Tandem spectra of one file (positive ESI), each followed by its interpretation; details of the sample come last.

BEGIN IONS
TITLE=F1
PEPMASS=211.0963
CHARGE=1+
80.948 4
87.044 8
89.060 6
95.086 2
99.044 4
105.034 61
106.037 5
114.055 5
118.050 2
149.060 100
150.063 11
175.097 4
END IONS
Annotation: [M+H]+ of C11H14O4; a weak lead is 2-(2-Hydroxyethoxy)ethyl benzoate, O=C(OCCOCCO)c1ccccc1 or something close to it. Estimated probability 0.52. RT = 0.9 min.
Peak assignments: 149.060: C9H9O2+ (loss of C2H6O2) | 105.034: C7H5O+ (loss of C4H10O3) | 99.044: C5H7O2+ (loss of C6H8O2) | 89.060: C4H9O2+ (loss of C7H6O2) | 87.044: C4H7O2+ (loss of C7H8O2)
Candidates for C11H14O4 [M+H]+, with the chance of each: 2-(2-Hydroxyethoxy)ethyl benzoate, O=C(OCCOCCO)c1ccccc1: 43% | other: 57%

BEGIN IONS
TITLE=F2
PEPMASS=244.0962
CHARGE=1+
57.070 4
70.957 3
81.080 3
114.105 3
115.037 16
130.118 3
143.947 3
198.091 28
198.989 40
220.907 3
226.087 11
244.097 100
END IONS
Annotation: The ion is C14H14NO3+. This scan alone may not settle the call. RT = 0.9 min

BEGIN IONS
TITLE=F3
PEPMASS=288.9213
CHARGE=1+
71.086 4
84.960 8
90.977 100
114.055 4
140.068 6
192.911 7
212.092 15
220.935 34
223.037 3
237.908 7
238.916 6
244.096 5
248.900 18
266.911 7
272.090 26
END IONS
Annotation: Reads as inorganic or metal-containing ion. Estimated probability 0.80. RT = 0.9 min

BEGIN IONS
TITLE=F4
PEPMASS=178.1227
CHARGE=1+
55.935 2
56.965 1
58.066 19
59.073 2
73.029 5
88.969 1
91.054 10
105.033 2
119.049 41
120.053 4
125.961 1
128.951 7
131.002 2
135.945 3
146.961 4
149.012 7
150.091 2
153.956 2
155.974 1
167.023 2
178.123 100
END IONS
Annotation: Likely formula C11H16NO ([M]+, ion C11H16NO+). Estimated probability 0.83. RT = 0.9 min.
Peak assignments: 178.123: C11H16NO+ (precursor) | 150.091: C9H12NO+ (loss of C2H4) | 119.049: C8H7O+ (loss of C3H9N) | 105.033: C7H5O+ (loss of C4H11N) | 91.054: C7H7+ (loss of C4H9NO) | 58.066: C3H8N+ (loss of C8H8O)
Candidates for C11H16NO [M]+, with the chance of each: trimethyl(phenacyl)azanium, C[N+](C)(C)CC(=O)c1ccccc1: 52% | other: 48%

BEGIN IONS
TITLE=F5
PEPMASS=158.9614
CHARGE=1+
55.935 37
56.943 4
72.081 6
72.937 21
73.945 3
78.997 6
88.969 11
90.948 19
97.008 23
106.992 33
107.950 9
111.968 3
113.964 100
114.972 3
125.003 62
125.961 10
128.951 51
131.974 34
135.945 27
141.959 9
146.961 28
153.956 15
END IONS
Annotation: Reads as inorganic or metal-containing ion. Estimated probability 0.80. RT = 0.9 min

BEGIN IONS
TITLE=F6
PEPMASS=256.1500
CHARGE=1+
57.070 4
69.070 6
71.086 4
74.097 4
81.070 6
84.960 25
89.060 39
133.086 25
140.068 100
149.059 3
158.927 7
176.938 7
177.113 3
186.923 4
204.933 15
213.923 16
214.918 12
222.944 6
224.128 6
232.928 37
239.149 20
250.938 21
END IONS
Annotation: Small ions: 89.060 C4H9O2+, 69.070 C5H9+. Often a marker: 89.060 (polyethylene glycol unit); isomers are possible. Formula: undetermined. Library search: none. RT = 0.9 min

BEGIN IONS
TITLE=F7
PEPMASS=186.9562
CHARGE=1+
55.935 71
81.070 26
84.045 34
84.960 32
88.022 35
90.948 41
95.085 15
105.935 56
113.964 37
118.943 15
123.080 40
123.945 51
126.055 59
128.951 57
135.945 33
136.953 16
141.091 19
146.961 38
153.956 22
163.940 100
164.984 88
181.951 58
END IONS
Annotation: Reads as inorganic or metal-containing ion. Estimated probability 0.80. RT = 0.9 min

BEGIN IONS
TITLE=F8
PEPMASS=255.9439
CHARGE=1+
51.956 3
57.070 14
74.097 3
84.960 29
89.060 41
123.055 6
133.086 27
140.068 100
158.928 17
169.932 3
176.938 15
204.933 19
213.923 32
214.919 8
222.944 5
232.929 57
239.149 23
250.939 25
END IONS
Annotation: Reads as inorganic or metal-containing ion. Estimated probability 0.80. RT = 1.0 min

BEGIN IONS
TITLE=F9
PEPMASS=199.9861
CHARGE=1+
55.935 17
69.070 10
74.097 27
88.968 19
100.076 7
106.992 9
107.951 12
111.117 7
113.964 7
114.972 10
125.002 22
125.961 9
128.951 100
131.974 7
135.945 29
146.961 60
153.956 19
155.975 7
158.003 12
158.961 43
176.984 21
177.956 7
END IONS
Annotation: Reads as inorganic or metal-containing ion. Estimated probability 0.80. RT = 1.0 min

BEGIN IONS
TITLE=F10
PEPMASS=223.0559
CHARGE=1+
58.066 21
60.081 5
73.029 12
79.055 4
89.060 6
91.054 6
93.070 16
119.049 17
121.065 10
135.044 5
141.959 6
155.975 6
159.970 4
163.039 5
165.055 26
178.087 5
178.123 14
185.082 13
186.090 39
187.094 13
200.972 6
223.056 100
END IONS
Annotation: Small ions: 93.070 C7H9+, 91.054 C7H7+, 79.055 C6H7+, 58.066 C3H8N+. Formula: undetermined. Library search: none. RT = 1.0 min

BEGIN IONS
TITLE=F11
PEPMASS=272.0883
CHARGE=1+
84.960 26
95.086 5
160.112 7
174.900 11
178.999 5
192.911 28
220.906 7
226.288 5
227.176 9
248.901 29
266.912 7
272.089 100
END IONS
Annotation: Reads as inorganic or metal-containing ion. Estimated probability 0.80. RT = 1.0 min

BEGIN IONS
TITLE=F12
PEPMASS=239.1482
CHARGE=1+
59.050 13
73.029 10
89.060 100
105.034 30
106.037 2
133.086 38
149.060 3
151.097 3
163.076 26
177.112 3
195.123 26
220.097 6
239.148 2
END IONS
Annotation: Likely pentaethylene glycol, OCCOCCOCCOCCOCCO or a close isomer (C10H22O6, [M+H]+). Class: Organooxygen compounds. Estimated probability 0.73. RT = 1.1 min.
Peak assignments: 239.148: C10H23O6+ (precursor) | 195.123: C8H19O5+ (loss of C2H4O) | 133.086: C6H13O3+ (loss of C4H10O3) | 105.034: C7H5O+ (loss of C3H18O5) | 89.060: C4H9O2+ (loss of C6H14O4) | 73.029: C3H5O2+ (loss of C7H18O4) | 59.050: C3H7O+ (loss of C7H16O5)
Candidates for C10H22O6 [M+H]+, with the chance of each: pentaethylene glycol, OCCOCCOCCOCCOCCO: 46% | other: 54%

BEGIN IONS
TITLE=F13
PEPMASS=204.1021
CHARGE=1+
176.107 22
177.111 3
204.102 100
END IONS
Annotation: Best ion formula, uncertain: C12H14NO2+. Estimated probability 0.87. RT = 1.1 min.
Peak assignments: 204.102: C12H14NO2+ (precursor) | 176.107: C11H14NO+ (loss of CO)

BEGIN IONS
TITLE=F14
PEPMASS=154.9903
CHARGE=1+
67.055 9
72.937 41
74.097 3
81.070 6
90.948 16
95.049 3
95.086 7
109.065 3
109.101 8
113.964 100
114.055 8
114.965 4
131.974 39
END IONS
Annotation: Reads as inorganic or metal-containing ion. Estimated probability 0.80. RT = 1.1 min

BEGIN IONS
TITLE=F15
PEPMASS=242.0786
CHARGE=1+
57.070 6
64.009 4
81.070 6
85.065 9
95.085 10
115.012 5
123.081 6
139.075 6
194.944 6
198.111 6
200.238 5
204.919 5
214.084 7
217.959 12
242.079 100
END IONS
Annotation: Best ion formula, uncertain: C9H17KNO4+. Another ion of the same compound would help confirm this. Estimated probability 0.69. RT = 1.1 min.
Peak assignments: 242.079: C9H17KNO4+ (precursor) | 214.084: C8H17KNO3+ (loss of CO) | 139.075: C8H11O2+ (loss of CH6KNO2) | 123.081: C8H11O+ (loss of CH6KNO3) | 95.085: C7H11+ (loss of C2H6KNO4) | 85.065: C5H9O+ (loss of C4H8KNO3) | 81.070: C6H9+ (loss of C3H8KNO4) | 57.070: C4H9+ (loss of C5H8KNO4)

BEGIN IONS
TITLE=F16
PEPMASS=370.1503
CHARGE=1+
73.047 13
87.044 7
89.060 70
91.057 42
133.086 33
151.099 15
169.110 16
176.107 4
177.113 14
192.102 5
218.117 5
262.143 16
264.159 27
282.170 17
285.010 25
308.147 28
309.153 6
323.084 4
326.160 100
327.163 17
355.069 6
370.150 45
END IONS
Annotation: Neutral losses: CO2 to 326.160. Small ions: 89.060 C4H9O2+, 87.044 C4H7O2+. Often a marker: 89.060 (polyethylene glycol unit); isomers are possible. Formula: undetermined. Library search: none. RT = 1.1 min

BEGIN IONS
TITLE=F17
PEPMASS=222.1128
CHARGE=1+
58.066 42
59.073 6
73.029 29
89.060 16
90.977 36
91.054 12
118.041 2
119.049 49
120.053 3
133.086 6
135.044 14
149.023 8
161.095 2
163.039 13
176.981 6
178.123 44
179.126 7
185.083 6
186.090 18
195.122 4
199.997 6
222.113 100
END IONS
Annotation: Best ion formula, uncertain: C12H16NO3+. Estimated probability 0.61. RT = 1.2 min.
Peak assignments: 222.113: C12H16NO3+ (precursor) | 178.123: C11H16NO+ (loss of CO2) | 163.039: C9H7O3+ (loss of C3H9N) | 149.023: C8H5O3+ (loss of C4H11N) | 135.044: C8H7O2+ (loss of C4H9NO) | 119.049: C8H7O+ (loss of C4H9NO2) | 91.054: C7H7+ (loss of C5H9NO3) | 73.029: C3H5O2+ (loss of C9H11NO) | 58.066: C3H8N+ (loss of C9H8O3)

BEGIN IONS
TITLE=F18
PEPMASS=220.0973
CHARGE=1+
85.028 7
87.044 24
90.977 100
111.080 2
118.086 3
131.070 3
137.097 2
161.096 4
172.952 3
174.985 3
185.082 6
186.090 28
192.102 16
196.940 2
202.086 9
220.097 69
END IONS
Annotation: The ion is C12H14NO3+. This scan alone may not settle the call. RT = 1.2 min

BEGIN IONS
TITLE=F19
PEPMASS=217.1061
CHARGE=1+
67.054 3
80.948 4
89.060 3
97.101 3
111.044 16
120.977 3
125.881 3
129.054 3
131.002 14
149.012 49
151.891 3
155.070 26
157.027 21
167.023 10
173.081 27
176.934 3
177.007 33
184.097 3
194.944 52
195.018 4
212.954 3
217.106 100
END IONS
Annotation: Best ion formula, uncertain: C9H14N4NaO+. This scan alone may not settle the call. RT = 1.2 min

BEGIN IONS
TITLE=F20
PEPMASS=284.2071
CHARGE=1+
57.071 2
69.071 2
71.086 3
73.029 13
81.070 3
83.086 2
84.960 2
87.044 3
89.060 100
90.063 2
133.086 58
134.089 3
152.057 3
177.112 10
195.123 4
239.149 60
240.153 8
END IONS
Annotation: [M+NH4]+ of C12H26O6; best candidate, uncertain: 3,6,9,12,15-Pentaoxaheptadecan-1-ol, CCOCCOCCOCCOCCOCCO. Class: Organooxygen compounds. Estimated probability 0.55. RT = 1.2 min.
Peak assignments: 239.149: C10H23O6+ (loss of C2H7N) | 133.086: C6H13O3+ (loss of C6H17NO3) | 89.060: C4H9O2+ (loss of C8H21NO4) | 73.029: C3H5O2+
Candidates for C12H26O6 [M+NH4]+, with the chance of each: 3,6,9,12,15-Pentaoxaheptadecan-1-ol, CCOCCOCCOCCOCCOCCO: 55% | other: 45%

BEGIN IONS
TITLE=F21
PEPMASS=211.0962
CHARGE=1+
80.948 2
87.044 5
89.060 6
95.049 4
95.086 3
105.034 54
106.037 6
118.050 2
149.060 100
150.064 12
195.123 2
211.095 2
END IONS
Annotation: [M+H]+ of C11H14O4; a weak lead is 2-(2-Hydroxyethoxy)ethyl benzoate, O=C(OCCOCCO)c1ccccc1 or something close to it. Class: Benzene and substituted derivatives. Estimated probability 0.52. RT = 1.2 min.
Peak assignments: 211.095: C11H15O4+ (precursor) | 149.060: C9H9O2+ (loss of C2H6O2) | 105.034: C7H5O+ (loss of C4H10O3) | 95.049: C6H7O+ (loss of C5H8O3) | 89.060: C4H9O2+ (loss of C7H6O2) | 87.044: C4H7O2+ (loss of C7H8O2)
Candidates for C11H14O4 [M+H]+, with the chance of each: 2-(2-Hydroxyethoxy)ethyl benzoate, O=C(OCCOCCO)c1ccccc1: 44% | other: 56%

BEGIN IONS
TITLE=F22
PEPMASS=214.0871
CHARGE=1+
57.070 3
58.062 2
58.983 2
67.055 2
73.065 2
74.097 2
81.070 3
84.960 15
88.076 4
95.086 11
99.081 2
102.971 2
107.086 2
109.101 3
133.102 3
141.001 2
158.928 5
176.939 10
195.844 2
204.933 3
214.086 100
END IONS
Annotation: Small ions: 88.076 C4H10NO+, 81.070 C6H9+, 74.097 C4H12N+, 73.065 C4H9O+, 67.055 C5H7+, 57.070 C4H9+. Formula: undetermined. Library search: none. RT = 1.2 min

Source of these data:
Sample origin: Homo sapiens
MS platform: Q Exactive
Study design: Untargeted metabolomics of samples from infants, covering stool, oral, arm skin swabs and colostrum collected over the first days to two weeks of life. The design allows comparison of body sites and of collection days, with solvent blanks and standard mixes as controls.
Sample: method: C18 reverse phase, positive ESI, Q Exactive; extract: ethanol-water (9:1); run type: standard
Accession: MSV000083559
